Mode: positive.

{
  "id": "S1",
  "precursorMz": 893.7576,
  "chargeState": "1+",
  "ions": [[67.0551, 80, "C5H7+"], [69.0708, 85, "C5H9+"], [74.0973, 305], [81.0707, 113, "C6H9+"], [83.0863, 67, "C6H11+"], [88.1128, 158], [93.0705, 55, "C7H9+"], [95.0863, 122, "C7H11+"], [97.1019, 49, "C7H13+"], [109.1018, 54, "C8H13+"], [121.1016, 44, "C9H13+"], [135.1171, 40, "C10H15+"], [611.5020, 38, "C38H68NaO4+"], [893.7581, 1000, "C56H102NaO6+ precursor"]]
}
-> The ion is C56H102NaO6+. Confidence 0.94. tR 13.1 min.

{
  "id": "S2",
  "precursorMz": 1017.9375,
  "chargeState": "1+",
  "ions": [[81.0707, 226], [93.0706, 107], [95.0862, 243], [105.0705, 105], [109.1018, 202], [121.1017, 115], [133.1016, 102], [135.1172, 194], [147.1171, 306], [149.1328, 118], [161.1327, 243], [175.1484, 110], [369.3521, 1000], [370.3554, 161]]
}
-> By mass alone: 161.1327 C12H17+, 149.1328 C11H17+, 147.1171 C11H15+, 135.1172 C10H15+, 133.1016 C10H13+, 121.1017 C9H13+, 109.1018 C8H13+, 105.0705 C8H9+, 95.0862 C7H11+, 93.0706 C7H9+, 81.0707 C6H9+. tR 13.2 min.

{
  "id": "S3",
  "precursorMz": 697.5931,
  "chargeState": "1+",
  "ions": [[59.0615, 271], [67.0553, 241, "C5H7+"], [81.0706, 741, "C6H9+"], [93.0710, 278, "C7H9+"], [95.0862, 518, "C7H11+"], [107.0866, 318, "C8H11+"], [109.1021, 393, "C8H13+"], [119.0866, 349, "C9H11+"], [121.1022, 281, "C9H13+"], [135.1176, 141, "C10H15+"], [147.1177, 260, "C11H15+"], [161.1334, 249, "C12H17+"], [369.3524, 271, "C27H45+"], [697.5919, 1000, "C49H77O2+ precursor"]]
}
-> Tentative composition C49H77O2+. Another ion of the same compound would help confirm this. Confidence 0.69. tR 12.9 min.

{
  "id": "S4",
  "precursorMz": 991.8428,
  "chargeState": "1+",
  "ions": [[69.0709, 83, "C5H9+"], [81.0710, 47, "C6H9+"], [87.0206, 47], [88.1128, 1000, "C5H14N+"], [96.9874, 47], [134.0976, 100, "C9H12N+"], [135.0039, 220, "C2H3N2O5+"], [530.1321, 51], [905.7610, 180, "C59H101O6+ (C4H10N2 lost)"], [906.7606, 281, "C58H100NO6+ (C5H11N lost)"], [932.7808, 78]]
}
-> Tentative composition C63H111N2O6+. Another ion of the same compound would help confirm this. Confidence 0.75. tR 13.1 min.

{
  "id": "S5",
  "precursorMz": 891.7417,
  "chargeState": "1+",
  "ions": [[67.0552, 77, "C5H7+"], [69.0709, 57, "C5H9+"], [74.0972, 125], [79.0551, 21, "C6H7+"], [81.0706, 99, "C6H9+"], [83.0864, 53, "C6H11+"], [88.1129, 87], [93.0707, 35, "C7H9+"], [95.0861, 80, "C7H11+"], [97.1022, 46, "C7H13+"], [109.1021, 38, "C8H13+"], [121.1022, 35, "C9H13+"], [135.1174, 31, "C10H15+"], [891.7424, 1000, "C56H100NaO6+ precursor"]]
}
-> The ion is C56H100NaO6+. Class: Glycerolipids. Confidence 0.97. tR 12.9 min.

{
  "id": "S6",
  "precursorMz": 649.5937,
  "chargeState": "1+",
  "ions": [[67.0551, 172, "C5H7+"], [81.0706, 1000, "C6H9+"], [93.0705, 225, "C7H9+"], [95.0861, 397, "C7H11+"], [107.0860, 205, "C8H11+"], [109.1017, 207, "C8H13+"], [119.0858, 124, "C9H11+"], [121.1016, 180, "C9H13+"], [135.1171, 190, "C10H15+"], [147.1171, 135, "C11H15+"], [361.3104, 312, "C24H41O2+"], [369.3524, 202, "C27H45+"], [373.3106, 221, "C25H41O2+"], [649.5916, 435, "C45H77O2+ precursor"]]
}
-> Tentatively the lipid CE 18:2 (C45H76O2, [M+H]+). Confidence 0.54. tR 13.2 min.

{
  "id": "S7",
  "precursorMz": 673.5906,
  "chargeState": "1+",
  "ions": [[67.0552, 251, "C5H7+"], [81.0707, 943, "C6H9+"], [93.0707, 315, "C7H9+"], [95.0863, 690, "C7H11+"], [107.0862, 349, "C8H11+"], [109.1018, 473, "C8H13+"], [119.0859, 254, "C9H11+"], [121.1016, 369, "C9H13+"], [133.1017, 265, "C10H13+"], [135.1171, 299, "C10H15+"], [147.1172, 361, "C11H15+"], [161.1327, 255, "C12H17+"], [369.3517, 672, "C27H45+"], [673.5930, 1000, "C47H77O2+ precursor"]]
}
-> Likely the lipid CE 20:4 (C47H76O2, [M+H]+). Confidence 0.84. tR 13.0 min.

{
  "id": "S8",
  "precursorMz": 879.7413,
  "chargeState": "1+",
  "ions": [[67.0551, 87, "C5H7+"], [69.0708, 52, "C5H9+"], [71.0865, 55, "C5H11+"], [81.0708, 97, "C6H9+"], [83.0865, 26, "C6H11+"], [88.1129, 42], [93.0707, 20, "C7H9+"], [95.0862, 115, "C7H11+"], [97.1024, 39, "C7H13+"], [109.1022, 25, "C8H13+"], [121.1021, 47, "C9H13+"], [597.4892, 21], [623.5047, 21, "C39H68NaO4+"], [879.7415, 1000, "C55H100NaO6+ precursor"]]
}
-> Likely formula C55H100O6 ([M+Na]+, ion C55H100NaO6+). Confidence 0.86. tR 13.1 min.

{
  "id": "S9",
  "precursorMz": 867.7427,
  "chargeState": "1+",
  "ions": [[67.0551, 59, "C5H7+"], [69.0707, 66, "C5H9+"], [71.0864, 44, "C5H11+"], [74.0972, 33], [81.0707, 89, "C6H9+"], [83.0863, 68, "C6H11+"], [95.0862, 122, "C7H11+"], [97.1020, 44, "C7H13+"], [109.1019, 56, "C8H13+"], [121.1016, 38, "C9H13+"], [135.1176, 36, "C10H15+"], [563.5038, 48], [585.4857, 33, "C36H66NaO4+"], [867.7423, 1000, "C54H100NaO6+ precursor"]]
}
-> Likely formula C54H100O6 ([M+Na]+, ion C54H100NaO6+). Confidence 0.88. tR 13.1 min.

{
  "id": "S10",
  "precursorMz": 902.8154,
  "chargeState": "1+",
  "ions": [[67.0551, 513, "C5H7+"], [69.0707, 431, "C5H9+"], [81.0707, 722, "C6H9+"], [83.0863, 324, "C6H11+"], [93.0707, 202, "C7H9+"], [95.0862, 673, "C7H11+"], [97.1019, 198, "C7H13+"], [109.1018, 258, "C8H13+"], [121.1015, 260, "C9H13+"], [601.5201, 401, "C39H69O4+"], [602.5232, 1000], [603.5308, 526], [604.5385, 527], [605.5403, 204]]
}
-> The ion is C57H108NO6+. Confidence 1.00. tR 13.0 min.

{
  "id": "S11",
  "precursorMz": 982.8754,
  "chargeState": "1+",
  "ions": [[74.0973, 198], [75.1006, 21], [85.1021, 75, "C6H13+"], [88.1128, 142], [102.1284, 1000], [103.1317, 30]]
}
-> Tentative composition C63H116NO6+. This scan alone may not settle the call. Confidence 0.77. tR 12.9 min.

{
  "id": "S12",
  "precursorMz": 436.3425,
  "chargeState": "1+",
  "ions": [[57.0708, 91, "C4H9+"], [59.0612, 27], [71.0863, 164, "C5H11+"], [74.0973, 17], [88.1130, 57], [91.9289, 24], [113.1332, 25], [149.0237, 1000, "C8H5O3+"], [150.0267, 49], [167.0342, 151, "C8H7O4+"], [279.1606, 40, "C16H23O4+"]]
}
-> Likely formula C26H42O4 ([M+NH4]+, ion C26H46NO4+). Confidence 0.92. tR 13.3 min.
Structure candidates for C26H42O4 [M+NH4]+, most likely first: Dinonyl phthalate, CCCCCCCCCOC(=O)c1ccccc1C(=O)OCCCCCCCCC: 0.11; Octyl decyl phthalate, CCCCCCCCCCOC(=O)c1ccccc1C(=O)OCCCCCCCC: 0.05; 1-O-heptyl 2-O-undecyl benzene-1,2-dicarboxylate, CCCCCCCCCCCOC(=O)c1ccccc1C(=O)OCCCCCCC: 0.04; bis(2-ethylheptyl) benzene-1,2-dicarboxylate, CCCCCC(CC)COC(=O)c1ccccc1C(=O)OCC(CC)CCCCC: 0.03; none of these: 0.77

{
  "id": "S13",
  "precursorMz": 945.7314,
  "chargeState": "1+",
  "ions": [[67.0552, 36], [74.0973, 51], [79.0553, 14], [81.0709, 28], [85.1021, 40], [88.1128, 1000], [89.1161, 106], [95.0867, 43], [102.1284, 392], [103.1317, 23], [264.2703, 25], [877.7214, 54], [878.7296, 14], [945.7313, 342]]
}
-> By mass alone: 102.1284 C6H16N+, 88.1128 C5H14N+, 74.0973 C4H12N+. tR 12.9 min.

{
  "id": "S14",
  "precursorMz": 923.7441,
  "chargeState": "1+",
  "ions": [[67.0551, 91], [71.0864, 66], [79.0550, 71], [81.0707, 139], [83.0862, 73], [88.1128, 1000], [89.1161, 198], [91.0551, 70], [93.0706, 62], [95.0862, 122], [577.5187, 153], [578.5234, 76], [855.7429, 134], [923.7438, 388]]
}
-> The ion is C57H104KO6+. Another ion of the same compound would help confirm this. Some main peaks are unassigned, so the spectrum may be mixed. tR 13.3 min.

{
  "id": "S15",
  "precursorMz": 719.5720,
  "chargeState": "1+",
  "ions": [[69.0706, 18, "C5H9+"], [81.0706, 34, "C6H9+"], [83.0863, 17, "C6H11+"], [93.0704, 16, "C7H9+"], [95.0863, 50, "C7H11+"], [109.1018, 40, "C8H13+"], [121.1019, 21, "C9H13+"], [135.1171, 18, "C10H15+"], [147.1171, 48, "C11H15+"], [161.1328, 32, "C12H17+"], [351.2299, 254, "C22H32NaO2+"], [352.2337, 37], [369.3533, 25, "C27H45+"], [719.5746, 1000, "C49H76NaO2+ precursor"]]
}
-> Likely the lipid CE 22:6 (C49H76O2, [M+Na]+). Confidence 0.70. tR 12.9 min.

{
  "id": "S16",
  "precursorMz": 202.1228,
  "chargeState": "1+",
  "ions": [[62.0609, 9], [102.0920, 22, "C5H12NO+"], [105.0453, 5], [141.0008, 5], [145.0887, 11], [159.0113, 10], [173.0837, 14], [174.0916, 450, "C11H12NO+ (C2H4 lost)"], [175.0950, 37], [202.1229, 1000, "C13H16NO+ precursor"]]
}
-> [M+H]+ of C13H15NO; best candidate, uncertain: 6-ethoxy-2,4-dimethylquinoline, CCOc1ccc2nc(C)cc(C)c2c1. Confidence 0.66. tR 13.1 min.
Structure candidates for C13H15NO [M+H]+, most likely first: 6-ethoxy-2,4-dimethylquinoline, CCOc1ccc2nc(C)cc(C)c2c1: 0.66; none of these: 0.34

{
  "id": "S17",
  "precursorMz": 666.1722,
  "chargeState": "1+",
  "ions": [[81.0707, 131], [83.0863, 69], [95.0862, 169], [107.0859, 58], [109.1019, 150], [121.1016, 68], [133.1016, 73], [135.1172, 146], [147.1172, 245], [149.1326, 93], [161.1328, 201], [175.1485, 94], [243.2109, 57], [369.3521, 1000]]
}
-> By mass alone: 161.1328 C12H17+, 149.1326 C11H17+, 147.1172 C11H15+, 135.1172 C10H15+, 133.1016 C10H13+, 121.1016 C9H13+, 109.1019 C8H13+, 107.0859 C8H11+, 95.0862 C7H11+, 83.0863 C6H11+, 81.0707 C6H9+. tR 13.2 min.

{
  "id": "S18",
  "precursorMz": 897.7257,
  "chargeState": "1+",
  "ions": [[67.0551, 522, "C5H7+"], [69.0707, 175, "C5H9+"], [79.0550, 188, "C6H7+"], [81.0707, 653, "C6H9+"], [88.1128, 860], [89.1160, 169], [93.0706, 257, "C7H9+"], [95.0862, 567, "C7H11+"], [109.1019, 205, "C8H13+"], [121.1017, 186, "C9H13+"], [599.5040, 666, "C39H67O4+"], [600.5067, 241], [601.5191, 499, "C39H69O4+"], [897.7330, 1000, "C55H102KO6+ precursor"]]
}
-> Tentative composition C55H102KO6+. Another ion of the same compound would help confirm this. Confidence 0.88. tR 13.2 min.

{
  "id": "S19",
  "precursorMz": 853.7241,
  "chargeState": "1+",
  "ions": [[67.0551, 58, "C5H7+"], [69.0707, 81, "C5H9+"], [71.0864, 49, "C5H11+"], [74.0973, 41], [81.0707, 94, "C6H9+"], [83.0863, 74, "C6H11+"], [95.0862, 107, "C7H11+"], [97.1018, 50, "C7H13+"], [109.1017, 48, "C8H13+"], [121.1017, 42, "C9H13+"], [135.1172, 33, "C10H15+"], [549.4885, 50], [571.4694, 38, "C35H64NaO4+"], [853.7265, 1000, "C53H98NaO6+ precursor"]]
}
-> Tentative composition C53H98NaO6+. tR 12.9 min.

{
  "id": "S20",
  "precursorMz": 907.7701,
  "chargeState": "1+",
  "ions": [[67.0551, 60, "C5H7+"], [69.0707, 79, "C5H9+"], [74.0972, 384], [81.0707, 62, "C6H9+"], [83.0863, 66, "C6H11+"], [95.0862, 96, "C7H11+"], [97.1019, 51, "C7H13+"], [109.1017, 50, "C8H13+"], [121.1016, 40, "C9H13+"], [603.5350, 84], [606.5444, 44], [607.5492, 36, "C42H71O2+"], [625.5173, 68, "C39H70NaO4+"], [907.7731, 1000, "C57H104NaO6+ precursor"]]
}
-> The ion is C57H104NaO6+. Confidence 0.98. tR 13.2 min.

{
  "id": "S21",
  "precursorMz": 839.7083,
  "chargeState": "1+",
  "ions": [[59.0614, 80], [67.0551, 72, "C5H7+"], [69.0708, 52, "C5H9+"], [71.0863, 90, "C5H11+"], [81.0706, 96, "C6H9+"], [83.0862, 57, "C6H11+"], [85.1020, 53, "C6H13+"], [95.0863, 117, "C7H11+"], [97.1020, 37, "C7H13+"], [109.1020, 56, "C8H13+"], [123.1176, 35, "C9H15+"], [537.4914, 47, "C34H65O4+"], [583.4709, 33, "C36H64NaO4+"], [839.7108, 1000, "C52H96NaO6+ precursor"]]
}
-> Likely formula C52H96O6 ([M+Na]+, ion C52H96NaO6+). Class: Glycerolipids. Confidence 0.88. tR 12.9 min.

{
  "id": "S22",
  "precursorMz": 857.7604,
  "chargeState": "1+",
  "ions": [[67.0551, 562, "C5H7+"], [69.0707, 401, "C5H9+"], [71.0864, 365, "C5H11+"], [81.0706, 810, "C6H9+"], [83.0864, 380, "C6H11+"], [85.1020, 230, "C6H13+"], [93.0707, 226, "C7H9+"], [95.0862, 1000, "C7H11+"], [97.1019, 272, "C7H13+"], [109.1017, 511, "C8H13+"], [123.1170, 209, "C9H15+"], [313.2749, 248, "C19H37O3+"], [601.5202, 884, "C39H69O4+"], [857.7583, 929, "C55H101O6+ precursor"]]
}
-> Likely formula C55H100O6 ([M+H]+, ion C55H101O6+). Confidence 0.84. tR 13.0 min.

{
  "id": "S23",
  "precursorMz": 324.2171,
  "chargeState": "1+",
  "ions": [[53.9930, 12], [57.0708, 26], [59.0613, 24], [84.0636, 14], [86.0971, 75], [87.0446, 13], [93.0056, 14], [109.1439, 15], [149.0236, 1000, "C8H5O3+"], [150.0270, 36], [166.9504, 15], [205.0864, 161], [264.1268, 17]]
}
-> [M+NH4]+ of C18H26O4; a weak lead is 2-O-(3-methylbutyl) 1-O-pentyl benzene-1,2-dicarboxylate, CCCCCOC(=O)c1ccccc1C(=O)OCCC(C)C or something close to it. Confidence 0.50. tR 13.2 min.

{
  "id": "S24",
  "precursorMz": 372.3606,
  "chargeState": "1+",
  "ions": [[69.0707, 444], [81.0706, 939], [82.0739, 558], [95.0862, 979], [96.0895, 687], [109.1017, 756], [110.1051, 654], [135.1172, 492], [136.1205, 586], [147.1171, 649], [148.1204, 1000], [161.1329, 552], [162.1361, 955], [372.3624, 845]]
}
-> By mass alone: 161.1329 C12H17+, 147.1171 C11H15+, 135.1172 C10H15+, 109.1017 C8H13+, 95.0862 C7H11+, 81.0706 C6H9+, 69.0707 C5H9+. tR 13.2 min.

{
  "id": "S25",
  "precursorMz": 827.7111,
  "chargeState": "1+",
  "ions": [[67.0550, 50, "C5H7+"], [69.0705, 77, "C5H9+"], [71.0863, 93, "C5H11+"], [81.0707, 64, "C6H9+"], [83.0864, 56, "C6H11+"], [85.1020, 56, "C6H13+"], [91.9293, 31], [95.0862, 117, "C7H11+"], [97.1016, 37, "C7H13+"], [109.1019, 64, "C8H13+"], [526.4833, 36], [549.4925, 43, "C35H65O4+"], [571.4700, 40, "C35H64NaO4+"], [827.7101, 1000, "C51H96NaO6+ precursor"]]
}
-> Likely formula C51H96O6 ([M+Na]+, ion C51H96NaO6+). Confidence 0.88. tR 13.0 min.

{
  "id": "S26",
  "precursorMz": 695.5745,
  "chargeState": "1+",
  "ions": [[59.0613, 68], [81.0707, 27, "C6H9+"], [88.1128, 40], [95.0863, 43, "C7H11+"], [109.1016, 32, "C8H13+"], [135.1175, 26, "C10H15+"], [147.1170, 52, "C11H15+"], [161.1336, 33, "C12H17+"], [175.1494, 24, "C13H19+"], [327.2300, 186, "C20H32NaO2+"], [369.3527, 36], [371.3585, 37], [372.3625, 26], [695.5745, 1000, "C47H76NaO2+ precursor"]]
}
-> Tentatively the lipid CE 20:4 (C47H76O2, [M+Na]+). Confidence 0.62. tR 13.0 min.

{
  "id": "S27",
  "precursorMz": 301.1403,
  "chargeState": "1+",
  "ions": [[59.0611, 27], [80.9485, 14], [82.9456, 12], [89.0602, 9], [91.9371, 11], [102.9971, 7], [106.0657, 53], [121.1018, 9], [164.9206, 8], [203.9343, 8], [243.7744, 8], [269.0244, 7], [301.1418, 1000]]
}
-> Tentative composition C16H22NaO4+. This scan alone may not settle the call. tR 13.3 min.

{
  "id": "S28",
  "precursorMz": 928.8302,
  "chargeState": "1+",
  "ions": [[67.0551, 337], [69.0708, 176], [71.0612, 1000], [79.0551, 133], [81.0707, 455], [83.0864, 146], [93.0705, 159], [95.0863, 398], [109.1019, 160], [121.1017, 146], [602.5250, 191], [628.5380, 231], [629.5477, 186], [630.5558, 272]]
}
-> Tentative composition C59H108NO6+. What was isolated is the M+2 isotope of that ion. Confidence 0.61. tR 13.0 min.

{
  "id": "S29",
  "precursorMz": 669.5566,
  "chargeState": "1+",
  "ions": [[59.0612, 8], [81.0708, 22, "C6H9+"], [95.0861, 33, "C7H11+"], [105.0703, 9, "C8H9+"], [107.0863, 8, "C8H11+"], [109.1017, 21, "C8H13+"], [119.0861, 12, "C9H11+"], [147.1172, 38, "C11H15+"], [161.1332, 25, "C12H17+"], [175.1484, 9, "C13H19+"], [301.2144, 130, "C18H30NaO2+"], [302.2178, 10], [369.3529, 13], [669.5589, 1000, "C45H74NaO2+ precursor"]]
}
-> Tentatively the lipid CE 18:3 (C45H74O2, [M+Na]+). Confidence 0.53. tR 12.9 min.

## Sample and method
Organism: Homo sapiens
Extract: chloroform/methanol (2:1)
Material: plasma
Study: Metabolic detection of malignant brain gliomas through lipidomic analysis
